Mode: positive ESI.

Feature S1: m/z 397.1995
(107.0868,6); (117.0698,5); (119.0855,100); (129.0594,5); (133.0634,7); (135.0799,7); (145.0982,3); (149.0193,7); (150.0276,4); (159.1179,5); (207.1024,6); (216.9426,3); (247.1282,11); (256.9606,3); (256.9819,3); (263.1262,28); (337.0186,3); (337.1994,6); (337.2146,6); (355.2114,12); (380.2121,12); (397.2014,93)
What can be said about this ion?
Ion formula C24H29O5+; adduct and structure open. This scan alone may not settle the call. Eluted at 1.0 min.
Ranked candidates for C24H30O6 [M+H-H2O]+: 0.17 Dimethyldibenzylidene sorbitol, Cc1ccc(C2OC3COC(c4ccc(C)c(C)c4)OC3C(C(O)CO)O2)cc1C; 0.06 Cc1ccc(C)c(C2OC3COC(c4cc(C)ccc4C)OC3C(C(O)CO)O2)c1; 0.77 other

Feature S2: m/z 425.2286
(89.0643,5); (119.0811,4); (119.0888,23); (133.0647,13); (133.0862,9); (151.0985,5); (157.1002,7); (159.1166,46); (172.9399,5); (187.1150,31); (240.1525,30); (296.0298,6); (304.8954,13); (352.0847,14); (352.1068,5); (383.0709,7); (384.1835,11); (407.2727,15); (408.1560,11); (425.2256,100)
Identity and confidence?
Main product ions: 159.1166 C12H15+, 133.0647 C9H9O+. Tentative composition C24H34NaO5+. Eluted at 1.0 min.

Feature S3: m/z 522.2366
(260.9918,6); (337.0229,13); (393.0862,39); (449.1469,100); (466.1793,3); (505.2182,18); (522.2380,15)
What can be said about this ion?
Candidate ion formulas, none certain: C23H40NO10S+, score 0.14. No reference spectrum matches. Eluted at 1.0 min.

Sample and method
Organism: Rattus norvegicus
Genotype: low capacity runner
Feeding state: Fed
Method: reversed phase LC-QTOF
Treatment: ad libitum feeding
Material: plasma
Time: 52 weeks of diet
Title: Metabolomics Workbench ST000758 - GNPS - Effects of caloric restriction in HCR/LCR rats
